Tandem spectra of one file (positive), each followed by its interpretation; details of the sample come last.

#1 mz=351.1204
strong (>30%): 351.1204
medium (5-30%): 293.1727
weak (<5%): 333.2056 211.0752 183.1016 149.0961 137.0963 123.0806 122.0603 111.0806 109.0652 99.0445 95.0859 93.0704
Likely formula C19H20O5 ([M+Na]+, ion C19H20NaO5+). This ion alone may not settle the call. Confidence 0.93. Retention 3.0 min.
Peaks: 351.1204 = C19H20NaO5+ (precursor); 211.0752 = C14H11O2+ (loss of C5H9NaO3); 183.1016 = C10H15O3+ (loss of C9H5NaO2); 149.0961 = C10H13O+; 137.0963 = C9H13O+; 123.0806 = C8H11O+; 111.0806 = C7H11O+; 109.0652 = C7H9O+; 99.0445 = C5H7O2+; 95.0859 = C7H11+; 93.0704 = C7H9+

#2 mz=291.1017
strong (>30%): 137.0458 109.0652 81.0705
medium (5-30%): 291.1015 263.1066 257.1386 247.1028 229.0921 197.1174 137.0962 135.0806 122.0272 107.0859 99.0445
Composition C19H15O3+; not identified further. This ion alone may not settle the call. Retention 3.1 min.

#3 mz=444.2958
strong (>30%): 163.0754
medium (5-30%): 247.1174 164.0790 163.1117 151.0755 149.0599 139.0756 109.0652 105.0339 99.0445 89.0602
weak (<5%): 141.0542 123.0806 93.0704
Likely formula C23H38O7 ([M+NH4]+, ion C23H42NO7+). Confidence 0.77. Retention 4.3 min.
Peaks: 247.1174 = C11H19O6+ (loss of C12H23NO); 163.1117 = C11H15O+; 163.0754 = C10H11O2+; 151.0755 = C9H11O2+; 149.0599 = C9H9O2+; 141.0542 = C7H9O3+; 139.0756 = C8H11O2+; 123.0806 = C8H11O+; 109.0652 = C7H9O+; 105.0339 = C7H5O+; 99.0445 = C5H7O2+; 93.0704 = C7H9+; 89.0602 = C4H9O2+

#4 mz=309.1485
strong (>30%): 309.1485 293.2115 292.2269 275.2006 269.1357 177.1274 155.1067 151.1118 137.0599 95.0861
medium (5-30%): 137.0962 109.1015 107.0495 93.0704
Fragments with one fitting formula: 155.1067 C9H15O2+, 151.1118 C10H15O+, 137.0962 C9H13O+, 109.1015 C8H13+, 107.0495 C7H7O+, 95.0861 C7H11+, 93.0704 C7H9+. Retention 4.5 min.

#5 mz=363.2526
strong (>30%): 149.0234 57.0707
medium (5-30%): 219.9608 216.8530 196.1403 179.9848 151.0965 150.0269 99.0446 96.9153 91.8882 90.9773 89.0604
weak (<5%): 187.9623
Tentatively Diheptyl phthalate, CCCCCCCOC(=O)c1ccccc1C(=O)OCCCCCCC or a related isomer (C22H34O4, [M+H]+). Class: Benzene and substituted derivatives. Confidence 0.63. Retention 7.2 min.
Ranked candidates for C22H34O4 [M+H]+: Diisoheptyl phthalate, CC(C)CCCCOC(=O)c1ccccc1C(=O)OCCCCC(C)C (0.30); Diheptyl phthalate, CCCCCCCOC(=O)c1ccccc1C(=O)OCCCCCCC (0.13); bis(4,4-dimethylpentyl) benzene-1,2-dicarboxylate, CC(C)(C)CCCOC(=O)c1ccccc1C(=O)OCCCC(C)(C)C (0.08); bis(2-ethylpentyl) benzene-1,2-dicarboxylate, CCCC(CC)COC(=O)c1ccccc1C(=O)OCC(CC)CCC (0.05); bis(4-methylhexyl) benzene-1,2-dicarboxylate, CCC(C)CCCOC(=O)c1ccccc1C(=O)OCCCC(C)CC (0.05); none of these (0.39)
Peaks: 151.0965 = C6H15O4+; 149.0234 = C8H5O3+; 99.0446 = C5H7O2+; 57.0707 = C4H9+

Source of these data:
Species: Homo sapiens
MS platform: Q Exactive
Study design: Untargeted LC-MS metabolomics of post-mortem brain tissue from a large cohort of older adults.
Sample: material: brain tissue
Dataset: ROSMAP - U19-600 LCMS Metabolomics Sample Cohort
